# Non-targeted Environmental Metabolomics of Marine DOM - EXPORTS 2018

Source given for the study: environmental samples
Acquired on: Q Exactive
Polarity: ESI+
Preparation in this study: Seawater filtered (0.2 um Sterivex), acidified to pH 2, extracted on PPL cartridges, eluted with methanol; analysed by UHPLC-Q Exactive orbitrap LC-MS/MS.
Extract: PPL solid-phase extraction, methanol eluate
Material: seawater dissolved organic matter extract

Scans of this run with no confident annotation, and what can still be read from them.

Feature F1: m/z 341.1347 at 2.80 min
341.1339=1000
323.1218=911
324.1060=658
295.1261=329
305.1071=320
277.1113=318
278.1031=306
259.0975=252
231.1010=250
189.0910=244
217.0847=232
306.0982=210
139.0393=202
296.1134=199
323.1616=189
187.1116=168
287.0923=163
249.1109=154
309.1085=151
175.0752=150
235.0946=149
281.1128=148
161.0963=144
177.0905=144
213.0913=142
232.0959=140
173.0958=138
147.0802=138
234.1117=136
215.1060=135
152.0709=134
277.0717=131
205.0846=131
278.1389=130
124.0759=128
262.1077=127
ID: Best ion formula, uncertain: C15H21N2O7+. This scan alone may not settle the call.

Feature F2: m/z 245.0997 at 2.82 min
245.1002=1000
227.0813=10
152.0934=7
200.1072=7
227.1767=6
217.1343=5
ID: The ion is C9H18NaO6+. This ion alone may not settle the call.

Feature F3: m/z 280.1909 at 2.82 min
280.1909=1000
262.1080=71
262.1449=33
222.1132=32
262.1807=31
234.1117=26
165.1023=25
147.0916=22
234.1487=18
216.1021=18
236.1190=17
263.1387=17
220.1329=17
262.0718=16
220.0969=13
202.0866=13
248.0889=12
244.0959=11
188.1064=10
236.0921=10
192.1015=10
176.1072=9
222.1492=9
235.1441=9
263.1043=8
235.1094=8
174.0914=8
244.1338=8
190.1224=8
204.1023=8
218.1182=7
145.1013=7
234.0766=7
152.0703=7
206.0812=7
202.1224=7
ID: Best ion formula, uncertain: C16H26NO3+. This scan alone may not settle the call.

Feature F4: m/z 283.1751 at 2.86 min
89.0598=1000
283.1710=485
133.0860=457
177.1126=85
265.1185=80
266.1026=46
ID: Likely Hexaethylene glycol, OCCOCCOCCOCCOCCOCCO (C12H26O7, [M+H]+). Class: Organooxygen compounds. (p = 0.83).
Candidates for C12H26O7 [M+H]+, with the chance of each: Hexaethylene glycol, OCCOCCOCCOCCOCCOCCO: 83% | not listed: 17%
Peak assignments: 177.1126 = C8H17O4+ | 133.0860 = C6H13O3+ | 89.0598 = C4H9O2+

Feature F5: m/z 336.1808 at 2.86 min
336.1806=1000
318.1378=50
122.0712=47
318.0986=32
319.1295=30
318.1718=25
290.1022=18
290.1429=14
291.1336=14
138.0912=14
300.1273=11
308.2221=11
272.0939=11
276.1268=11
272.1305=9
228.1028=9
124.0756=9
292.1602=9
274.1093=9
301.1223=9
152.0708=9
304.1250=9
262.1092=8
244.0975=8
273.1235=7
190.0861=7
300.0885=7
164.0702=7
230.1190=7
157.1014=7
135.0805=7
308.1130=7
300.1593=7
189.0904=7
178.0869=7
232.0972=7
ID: Best ion formula, uncertain: C18H26NO5+. This spectrum alone may not be enough to confirm it.

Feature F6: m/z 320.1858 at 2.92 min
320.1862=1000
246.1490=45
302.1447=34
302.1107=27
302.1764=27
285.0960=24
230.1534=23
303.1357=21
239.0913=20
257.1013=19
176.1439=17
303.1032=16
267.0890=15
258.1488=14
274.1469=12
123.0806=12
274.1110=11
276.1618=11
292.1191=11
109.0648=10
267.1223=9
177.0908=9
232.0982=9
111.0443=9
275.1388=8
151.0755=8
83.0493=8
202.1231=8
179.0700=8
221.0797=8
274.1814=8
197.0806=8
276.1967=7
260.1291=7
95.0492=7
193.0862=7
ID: Best ion formula, uncertain: C18H26NO4+.

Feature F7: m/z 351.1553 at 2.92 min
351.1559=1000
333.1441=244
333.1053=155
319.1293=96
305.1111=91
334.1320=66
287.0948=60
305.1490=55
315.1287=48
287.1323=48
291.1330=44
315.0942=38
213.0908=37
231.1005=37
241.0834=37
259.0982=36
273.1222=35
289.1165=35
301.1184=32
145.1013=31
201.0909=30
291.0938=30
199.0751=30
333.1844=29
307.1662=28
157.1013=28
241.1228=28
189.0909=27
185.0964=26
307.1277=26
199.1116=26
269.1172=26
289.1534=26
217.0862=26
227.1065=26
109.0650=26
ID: Best ion formula, uncertain: C17H23N2O6+. (p = 0.85).
Peak assignments: 351.1559 = C17H23N2O6+ precursor | 333.1441 = C17H21N2O5+ (H2O lost) | 319.1293 = C16H19N2O5+ (CH4O lost) | 307.1662 = C16H23N2O4+ (CO2 lost) | 305.1490 = C16H21N2O4+ (CH2O2 lost) | 301.1184 = C16H17N2O4+ (CH6O2 lost) | 241.1228 = C16H17O2+ | 227.1065 = C15H15O2+ | 217.0862 = C13H13O3+ | 213.0908 = C14H13O2+ | 201.0909 = C13H13O2+ | 199.1116 = C14H15O+ | 199.0751 = C13H11O2+ | 189.0909 = C12H13O2+ | 185.0964 = C13H13O+ | 157.1013 = C12H13+ | 145.1013 = C11H13+ | 109.0650 = C7H9O+

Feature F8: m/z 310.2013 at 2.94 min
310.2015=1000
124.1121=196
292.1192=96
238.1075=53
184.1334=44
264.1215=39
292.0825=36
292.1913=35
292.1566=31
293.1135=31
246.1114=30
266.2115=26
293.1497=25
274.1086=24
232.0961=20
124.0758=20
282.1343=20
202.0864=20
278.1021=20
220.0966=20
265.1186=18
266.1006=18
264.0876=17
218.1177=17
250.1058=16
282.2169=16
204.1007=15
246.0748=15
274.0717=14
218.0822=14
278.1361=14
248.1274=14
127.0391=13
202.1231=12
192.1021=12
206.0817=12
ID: Neutral losses: H2O to 292.1913, CO2 to 266.2115. Low-mass fragments fit 127.0391 C6H7O3+, 124.1121 C8H14N+, 124.0758 C7H10NO+. No formula scored well. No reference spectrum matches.

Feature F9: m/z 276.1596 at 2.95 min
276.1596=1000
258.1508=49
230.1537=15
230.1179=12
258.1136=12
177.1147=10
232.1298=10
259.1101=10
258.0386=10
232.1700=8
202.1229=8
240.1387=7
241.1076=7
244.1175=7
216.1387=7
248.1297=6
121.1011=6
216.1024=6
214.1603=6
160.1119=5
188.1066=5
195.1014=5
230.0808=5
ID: The ion is C16H22NO3+.

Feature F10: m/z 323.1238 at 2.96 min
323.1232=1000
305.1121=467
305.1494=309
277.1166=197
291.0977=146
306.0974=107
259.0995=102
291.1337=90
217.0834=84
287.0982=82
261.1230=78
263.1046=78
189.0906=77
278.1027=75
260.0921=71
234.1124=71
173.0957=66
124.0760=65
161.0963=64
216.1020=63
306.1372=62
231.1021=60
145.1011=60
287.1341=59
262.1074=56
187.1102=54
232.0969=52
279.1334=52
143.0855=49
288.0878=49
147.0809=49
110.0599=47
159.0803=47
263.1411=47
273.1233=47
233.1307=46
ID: The ion is C15H19N2O6+.

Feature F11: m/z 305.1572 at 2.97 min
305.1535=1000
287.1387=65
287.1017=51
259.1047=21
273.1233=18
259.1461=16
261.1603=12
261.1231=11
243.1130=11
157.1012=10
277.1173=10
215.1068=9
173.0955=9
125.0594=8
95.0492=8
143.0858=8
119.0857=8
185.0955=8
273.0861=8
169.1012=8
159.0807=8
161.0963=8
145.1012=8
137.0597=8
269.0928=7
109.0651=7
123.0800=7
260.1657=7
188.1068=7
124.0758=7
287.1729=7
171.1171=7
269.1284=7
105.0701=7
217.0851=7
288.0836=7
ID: Low-mass fragments fit 171.1171 C13H15+, 169.1012 C13H13+, 157.1012 C12H13+, 145.1012 C11H13+, 143.0858 C11H11+, 137.0597 C8H9O2+, 125.0594 C7H9O2+, 124.0758 C7H10NO+, 119.0857 C9H11+, 109.0651 C7H9O+, 105.0701 C8H9+, 95.0492 C6H7O+. No formula scored well. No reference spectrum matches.

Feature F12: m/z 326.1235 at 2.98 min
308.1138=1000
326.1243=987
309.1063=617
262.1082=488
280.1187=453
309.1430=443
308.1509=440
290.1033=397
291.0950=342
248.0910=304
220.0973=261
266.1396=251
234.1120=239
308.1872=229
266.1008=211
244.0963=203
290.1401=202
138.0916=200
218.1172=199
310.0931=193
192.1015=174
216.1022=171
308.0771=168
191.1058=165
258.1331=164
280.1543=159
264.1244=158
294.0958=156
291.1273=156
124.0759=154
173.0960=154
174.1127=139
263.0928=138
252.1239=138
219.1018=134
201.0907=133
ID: Ion C15H20NO7+, likely [M+H]+ of C15H19NO7; structure open. (p = 0.86).
Peak assignments: 326.1243 = C15H20NO7+ precursor | 310.0931 = C14H16NO7+ (CH4 lost) | 308.1138 = C15H18NO6+ (H2O lost) | 290.1033 = C15H16NO5+ (2 H2O lost) | 280.1187 = C14H18NO5+ (CH2O2 lost) | 262.1082 = C14H16NO4+ (CH2O2 + H2O lost) | 252.1239 = C13H18NO4+ (C2H2O3 lost) | 248.0910 = C13H14NO4+ (C2H6O3 lost) | 244.0963 = C14H14NO3+ (CH6O4 lost) | 234.1120 = C13H16NO3+ (C2H4O4 lost) | 220.0973 = C12H14NO3+ | 219.1018 = C13H15O3+ | 218.1172 = C13H16NO2+ | 216.1022 = C13H14NO2+ | 201.0907 = C13H13O2+ | 192.1015 = C11H14NO2+ | 174.1127 = C8H16NO3+ | 173.0960 = C12H13O+ | 138.0916 = C8H12NO+ | 124.0759 = C7H10NO+

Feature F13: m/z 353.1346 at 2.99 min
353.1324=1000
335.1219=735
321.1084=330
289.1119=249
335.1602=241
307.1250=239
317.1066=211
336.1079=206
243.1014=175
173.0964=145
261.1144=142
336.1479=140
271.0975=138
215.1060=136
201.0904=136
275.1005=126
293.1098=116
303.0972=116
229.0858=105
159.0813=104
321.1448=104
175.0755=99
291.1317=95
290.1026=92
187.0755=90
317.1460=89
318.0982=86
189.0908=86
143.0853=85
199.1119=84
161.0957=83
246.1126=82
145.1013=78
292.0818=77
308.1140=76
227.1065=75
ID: Neutral losses: NH3 to 336.1079, CH4O to 321.1084, H2O + NH3 to 318.0982, CH3NO to 308.1140. Low-mass fragments fit 161.0957 C11H13O+, 145.1013 C11H13+, 143.0853 C11H11+. No formula scored well. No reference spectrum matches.

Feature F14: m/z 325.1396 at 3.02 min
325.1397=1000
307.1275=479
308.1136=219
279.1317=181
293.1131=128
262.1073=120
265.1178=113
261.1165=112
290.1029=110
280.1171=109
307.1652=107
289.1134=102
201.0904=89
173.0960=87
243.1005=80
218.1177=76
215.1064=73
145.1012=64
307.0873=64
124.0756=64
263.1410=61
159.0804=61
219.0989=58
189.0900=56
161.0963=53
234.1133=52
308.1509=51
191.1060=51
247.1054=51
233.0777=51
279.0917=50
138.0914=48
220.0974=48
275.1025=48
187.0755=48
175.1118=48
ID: The ion is C15H21N2O6+. (p = 1.00).
Peak assignments: 325.1397 = C15H21N2O6+ precursor | 308.1136 = C15H18NO6+ (NH3 lost) | 293.1131 = C14H17N2O5+ (CH4O lost) | 290.1029 = C15H16NO5+ (H2O + NH3 lost) | 275.1025 = C14H15N2O4+ (CH6O2 lost) | 265.1178 = C13H17N2O4+ (C2H4O2 lost) | 262.1073 = C14H16NO4+ (CH5NO2 lost) | 234.1133 = C13H16NO3+ (C2H5NO3 lost) | 233.0777 = C8H13N2O6+ (C7H8 lost) | 220.0974 = C12H14NO3+ | 218.1177 = C13H16NO2+ | 215.1064 = C14H15O2+ | 201.0904 = C13H13O2+ | 191.1060 = C12H15O2+ | 187.0755 = C12H11O2+ | 175.1118 = C12H15O+ | 173.0960 = C12H13O+ | 161.0963 = C11H13O+ | 159.0804 = C11H11O+ | 145.1012 = C11H13+ | 138.0914 = C8H12NO+ | 124.0756 = C7H10NO+

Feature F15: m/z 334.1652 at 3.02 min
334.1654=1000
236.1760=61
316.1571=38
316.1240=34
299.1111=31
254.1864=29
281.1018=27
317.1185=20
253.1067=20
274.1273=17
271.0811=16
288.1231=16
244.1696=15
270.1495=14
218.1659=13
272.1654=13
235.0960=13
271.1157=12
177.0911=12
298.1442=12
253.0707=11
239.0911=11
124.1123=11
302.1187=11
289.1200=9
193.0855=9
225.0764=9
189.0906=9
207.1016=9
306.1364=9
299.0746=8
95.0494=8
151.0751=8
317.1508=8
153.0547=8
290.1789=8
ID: Neutral losses: 2 H2O to 298.1442, C2H6O to 288.1231, CH2O2 + H2O to 270.1495. Low-mass fragments fit 153.0547 C8H9O3+, 124.1123 C8H14N+, 95.0494 C6H7O+. No formula scored well. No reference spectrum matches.

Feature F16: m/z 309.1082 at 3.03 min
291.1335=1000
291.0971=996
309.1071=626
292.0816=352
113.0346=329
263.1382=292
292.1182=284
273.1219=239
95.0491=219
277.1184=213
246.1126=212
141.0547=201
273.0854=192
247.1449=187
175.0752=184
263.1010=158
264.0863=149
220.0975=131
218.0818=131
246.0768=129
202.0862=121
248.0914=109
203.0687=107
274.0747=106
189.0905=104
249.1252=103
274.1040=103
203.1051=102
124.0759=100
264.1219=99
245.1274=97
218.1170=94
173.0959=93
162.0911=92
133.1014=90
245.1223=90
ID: Best ion formula, uncertain: C14H17N2O6+.
